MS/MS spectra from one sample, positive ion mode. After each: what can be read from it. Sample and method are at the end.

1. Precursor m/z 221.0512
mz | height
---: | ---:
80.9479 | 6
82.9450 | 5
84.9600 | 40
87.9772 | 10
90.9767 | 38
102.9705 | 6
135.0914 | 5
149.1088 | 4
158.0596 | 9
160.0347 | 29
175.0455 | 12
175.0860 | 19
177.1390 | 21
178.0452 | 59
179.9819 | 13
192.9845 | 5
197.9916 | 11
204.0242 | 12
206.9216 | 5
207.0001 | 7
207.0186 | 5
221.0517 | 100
Mass differences fit NH3 to 204.0242, HNCO to 178.0452, CH2O2 to 175.0455. Formula: undetermined. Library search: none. Observed at 0.3 min.

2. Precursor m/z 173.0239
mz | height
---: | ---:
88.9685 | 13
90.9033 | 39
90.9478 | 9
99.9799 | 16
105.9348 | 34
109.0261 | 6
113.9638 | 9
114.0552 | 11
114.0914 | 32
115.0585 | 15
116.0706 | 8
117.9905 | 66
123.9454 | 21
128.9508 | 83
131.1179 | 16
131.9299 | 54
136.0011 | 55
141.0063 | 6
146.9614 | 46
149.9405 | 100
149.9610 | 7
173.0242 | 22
Likely inorganic or metal-containing ion. Confidence 0.65. Observed at 0.3 min.

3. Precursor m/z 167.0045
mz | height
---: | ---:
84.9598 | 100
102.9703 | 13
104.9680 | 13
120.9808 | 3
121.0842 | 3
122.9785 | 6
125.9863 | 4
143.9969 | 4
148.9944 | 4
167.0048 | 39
Likely inorganic or metal-containing ion. Confidence 0.80. Observed at 0.3 min.

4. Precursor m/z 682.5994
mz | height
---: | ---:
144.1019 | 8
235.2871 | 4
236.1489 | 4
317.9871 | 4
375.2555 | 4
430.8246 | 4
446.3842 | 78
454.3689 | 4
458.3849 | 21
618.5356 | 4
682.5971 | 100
Ranked ion formulas (unconfirmed): C41H80NO6+ 0.66. If C41H80NO6+: fragments: 458.3849 C26H52NO5+, 446.3842 C25H52NO5+, 236.1489 C10H22NO5+. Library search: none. Observed at 9.2 min.

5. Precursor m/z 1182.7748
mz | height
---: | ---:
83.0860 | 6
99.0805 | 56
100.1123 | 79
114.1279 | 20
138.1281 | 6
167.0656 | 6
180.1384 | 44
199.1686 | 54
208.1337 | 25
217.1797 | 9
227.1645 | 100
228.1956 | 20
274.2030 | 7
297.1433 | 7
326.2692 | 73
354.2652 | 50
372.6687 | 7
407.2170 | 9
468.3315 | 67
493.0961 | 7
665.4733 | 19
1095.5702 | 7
Small ions: 138.1281 C9H16N+, 114.1279 C7H16N+, 100.1123 C6H14N+, 99.0805 C6H11O+, 83.0860 C6H11+. Formula: undetermined. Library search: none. Observed at 10.6 min.

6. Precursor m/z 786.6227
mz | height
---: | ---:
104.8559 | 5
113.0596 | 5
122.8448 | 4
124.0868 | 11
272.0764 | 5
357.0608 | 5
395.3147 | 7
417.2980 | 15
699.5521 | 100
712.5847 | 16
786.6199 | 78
Small ions: 124.0868 C6H10N3+, 113.0596 C6H9O2+. Formula: undetermined. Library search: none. Observed at 12.5 min.

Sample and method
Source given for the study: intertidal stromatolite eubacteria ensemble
MS platform: Q Exactive
Preparation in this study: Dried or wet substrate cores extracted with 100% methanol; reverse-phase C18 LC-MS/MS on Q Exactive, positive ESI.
Setting: Middle of pool
Method: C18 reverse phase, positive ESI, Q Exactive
Material: stromatolite substrate core
Time: day 2
Core depth: top
Extract: methanol (100%)
Data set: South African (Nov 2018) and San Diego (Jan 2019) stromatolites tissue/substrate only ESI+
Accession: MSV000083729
